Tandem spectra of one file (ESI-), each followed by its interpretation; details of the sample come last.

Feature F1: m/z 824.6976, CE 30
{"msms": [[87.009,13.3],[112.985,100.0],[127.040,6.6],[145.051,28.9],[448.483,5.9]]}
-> Not annotated. The spectrum may be mixed. It comes off at 19.2 min.

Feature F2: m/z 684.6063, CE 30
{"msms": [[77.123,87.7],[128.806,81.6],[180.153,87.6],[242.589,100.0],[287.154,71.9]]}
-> The ion is C42H83ClNO3-. Another ion of the same compound would help confirm this. Much of the strong signal is not assigned to this ion. The spectrum may be mixed. It comes off at 19.2 min.

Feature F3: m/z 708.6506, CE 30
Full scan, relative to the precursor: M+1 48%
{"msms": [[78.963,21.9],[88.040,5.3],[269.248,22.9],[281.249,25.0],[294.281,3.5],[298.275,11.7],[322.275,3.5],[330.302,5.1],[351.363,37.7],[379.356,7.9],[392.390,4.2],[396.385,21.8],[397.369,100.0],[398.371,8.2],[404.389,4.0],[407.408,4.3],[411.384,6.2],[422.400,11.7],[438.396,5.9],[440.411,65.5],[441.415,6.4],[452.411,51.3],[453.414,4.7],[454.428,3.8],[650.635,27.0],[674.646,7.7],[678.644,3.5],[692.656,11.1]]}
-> C44H86NO5-; most likely C44H87NO5 as [M-H]-. No structure assigned. It comes off at 19.2 min.
Peak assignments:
88.040 = C3H6NO2-
269.248 = C17H33O2-
281.249 = C18H33O2-
298.275 = C18H36NO2-
330.302 = C19H40NO3-
351.363 = C24H47O-
392.390 = C26H50NO-
396.385 = C25H50NO2-
397.369 = C25H49O3-
404.389 = C27H50NO-
411.384 = C26H51O3-
422.400 = C27H52NO2-
438.396 = C27H52NO3-
440.411 = C27H54NO3-
452.411 = C28H54NO3-

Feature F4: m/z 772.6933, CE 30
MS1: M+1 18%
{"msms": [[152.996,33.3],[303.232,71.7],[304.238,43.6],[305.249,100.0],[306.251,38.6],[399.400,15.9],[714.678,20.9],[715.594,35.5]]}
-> Ion formula probably C46H92NO7-. The selected precursor is its M+2 isotope peak. It comes off at 19.2 min.

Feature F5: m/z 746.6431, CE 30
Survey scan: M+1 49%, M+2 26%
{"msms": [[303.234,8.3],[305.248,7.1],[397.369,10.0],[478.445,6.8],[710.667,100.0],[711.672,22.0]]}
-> Probably Cer 44:0;O4, C44H89NO5, as [M+Cl]-. It comes off at 19.2 min.
Peak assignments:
303.234 = C20H31O2-
305.248 = C20H33O2-
397.369 = C25H49O3-
710.667 = C44H88NO5-

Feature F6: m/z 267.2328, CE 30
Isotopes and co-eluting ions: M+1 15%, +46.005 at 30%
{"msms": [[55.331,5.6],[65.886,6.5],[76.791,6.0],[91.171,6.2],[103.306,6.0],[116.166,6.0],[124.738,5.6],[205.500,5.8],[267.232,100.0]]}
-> The ion is C17H31O2-. May be an in-source fragment. It comes off at 19.2 min.

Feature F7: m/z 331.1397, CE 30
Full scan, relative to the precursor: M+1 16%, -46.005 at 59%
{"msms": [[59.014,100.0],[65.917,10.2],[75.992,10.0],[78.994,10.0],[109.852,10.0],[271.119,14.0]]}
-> Ion formula probably C15H23O8-. It comes off at 19.2 min.
Peak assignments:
59.014 = C2H3O2-
271.119 = C13H19O6-

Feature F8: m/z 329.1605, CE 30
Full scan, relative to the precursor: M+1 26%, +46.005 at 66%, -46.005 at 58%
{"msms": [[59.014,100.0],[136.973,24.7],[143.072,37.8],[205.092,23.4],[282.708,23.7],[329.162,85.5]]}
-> Ion formula probably C16H25O7-. It comes off at 19.2 min.
Peak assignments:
59.014 = C2H3O2-
136.973 = C2HO7-
143.072 = C7H11O3-
329.162 = C16H25O7- (precursor)

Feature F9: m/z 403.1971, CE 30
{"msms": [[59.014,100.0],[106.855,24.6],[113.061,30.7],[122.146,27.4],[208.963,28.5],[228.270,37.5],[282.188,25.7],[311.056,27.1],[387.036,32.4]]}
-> Ion formula probably C19H31O9-. This scan alone may not settle the call. Much of the strong signal is not assigned to this ion. The spectrum may be mixed. It comes off at 19.2 min.

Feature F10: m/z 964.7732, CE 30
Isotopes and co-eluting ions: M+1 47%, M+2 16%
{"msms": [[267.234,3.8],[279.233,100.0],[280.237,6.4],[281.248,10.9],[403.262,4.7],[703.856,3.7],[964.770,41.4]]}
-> [M-H]- of C57H108NO8P; a weak lead is CCCCCC=CCC=CCCCCCCCC(=O)OC(COC=CCCCCCCCCCCCCCCCCCC)COP(=O)(O)OCCNC(=O)CCCCCCCCCCCCC or something close to it. Class: Glycerophospholipids. It comes off at 19.2 min.
Ranked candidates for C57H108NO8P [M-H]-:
CCCCCC=CCC=CCCCCCCCC(=O)OC(COC=CCCCCCCCCCCCCCCCC)COP(=O)(O)OCCNC(=O)CCCCCCCCCCCCCCC 0.30
CCCCCCC=CC=CCCCCCCCC(=O)OC(COC=CCCCCCCCCCCCCCC)COP(=O)(O)OCCNC(=O)CCCCCCCCCCCCCCCCC 0.08
CCCCCC=CCC=CCCCCCCCC(=O)OC(COC=CCCCCCCCCCCCCCCCCCC)COP(=O)(O)OCCNC(=O)CCCCCCCCCCCCC 0.05
CCCCCC=CCC=CCCCCCCCC(=O)OC(COC=CCCCCCCCCCCCCCCCCCCCC)COP(=O)(O)OCCNC(=O)CCCCCCCCCCC 0.05
something else 0.52
Peak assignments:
279.233 = C18H31O2-
281.248 = C18H33O2-
403.262 = C21H40O5P-
964.770 = C57H107NO8P- (precursor)

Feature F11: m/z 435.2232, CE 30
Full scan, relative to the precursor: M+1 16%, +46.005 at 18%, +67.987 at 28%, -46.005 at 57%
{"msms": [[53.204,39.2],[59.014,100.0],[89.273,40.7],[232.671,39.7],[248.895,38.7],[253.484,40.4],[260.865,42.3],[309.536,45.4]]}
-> Ion formula probably C20H35O10-. Much of the strong signal is not assigned to this ion. It comes off at 19.2 min.

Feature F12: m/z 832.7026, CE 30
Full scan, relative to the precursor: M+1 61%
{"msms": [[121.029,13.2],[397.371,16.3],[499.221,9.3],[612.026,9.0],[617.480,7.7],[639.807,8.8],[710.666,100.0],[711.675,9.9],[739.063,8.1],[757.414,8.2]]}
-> Ion formula probably C51H94NO7-. It comes off at 19.2 min.
Peak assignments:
121.029 = C7H5O2-
397.371 = C28H47N-•
617.480 = C38H65O6-
710.666 = C44H88NO5-

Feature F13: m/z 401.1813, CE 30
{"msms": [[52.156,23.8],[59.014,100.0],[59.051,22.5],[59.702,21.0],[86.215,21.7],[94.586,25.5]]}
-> The ion is C19H29O9-. The spectrum may be mixed. It comes off at 19.2 min.
Peak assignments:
59.014 = C2H3O2-
59.051 = C3H7O-

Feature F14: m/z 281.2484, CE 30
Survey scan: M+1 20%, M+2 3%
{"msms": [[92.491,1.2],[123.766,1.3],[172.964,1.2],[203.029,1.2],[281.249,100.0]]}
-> Ion formula probably C18H33O2-. This scan alone may not settle the call. It comes off at 19.2 min.

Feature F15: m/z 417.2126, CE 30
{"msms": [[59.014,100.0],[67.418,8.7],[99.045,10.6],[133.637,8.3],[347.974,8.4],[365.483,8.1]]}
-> The ion is C20H33O9-. The spectrum may be mixed. It comes off at 19.2 min.
Peak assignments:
59.014 = C2H3O2-
99.045 = C5H7O2-

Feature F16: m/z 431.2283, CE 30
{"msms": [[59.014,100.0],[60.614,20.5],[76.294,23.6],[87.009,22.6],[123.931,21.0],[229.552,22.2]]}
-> The ion is C21H35O9-. This scan alone may not settle the call. The spectrum may be mixed. It comes off at 19.2 min.
Peak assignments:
59.014 = C2H3O2-
87.009 = C3H3O3-

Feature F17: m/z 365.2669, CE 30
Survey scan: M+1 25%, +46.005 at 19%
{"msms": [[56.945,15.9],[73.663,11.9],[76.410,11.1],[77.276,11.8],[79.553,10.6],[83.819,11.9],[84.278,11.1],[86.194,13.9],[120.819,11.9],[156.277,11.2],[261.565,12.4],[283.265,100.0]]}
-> Ion formula probably C20H38NaO4-. Another ion of the same compound would help confirm this. Much of the strong signal is not assigned to this ion. It comes off at 19.2 min.

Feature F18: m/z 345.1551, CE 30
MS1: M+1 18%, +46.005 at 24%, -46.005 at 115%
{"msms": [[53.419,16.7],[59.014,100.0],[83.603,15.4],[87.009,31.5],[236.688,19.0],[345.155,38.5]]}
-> The ion is C16H25O8-. This scan alone may not settle the call. It comes off at 19.2 min.
Peak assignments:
59.014 = C2H3O2-
87.009 = C3H3O3-
345.155 = C16H25O8- (precursor)

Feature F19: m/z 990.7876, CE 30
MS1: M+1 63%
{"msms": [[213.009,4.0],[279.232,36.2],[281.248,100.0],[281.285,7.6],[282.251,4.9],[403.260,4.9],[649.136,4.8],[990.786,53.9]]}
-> Ion formula probably C59H109NO8P-. It comes off at 19.2 min.
Peak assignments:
279.232 = C18H31O2-
281.248 = C18H33O2-
281.285 = C19H37O-
990.786 = C59H109NO8P- (precursor)

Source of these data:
Sample origin: Caenorhabditis elegans
Mass spectrometer: Thermo Orbitrap ID-X Tribrid
Study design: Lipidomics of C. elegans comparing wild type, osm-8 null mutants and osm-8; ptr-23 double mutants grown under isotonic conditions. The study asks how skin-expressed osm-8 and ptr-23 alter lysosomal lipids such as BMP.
This injection: medium: NGM plates with OP50, 51 mM NaCl; method: negative mode lipidomics, C18; material: whole worms (day 1 adults); time: day 1 adult; genotype: wild type
Study: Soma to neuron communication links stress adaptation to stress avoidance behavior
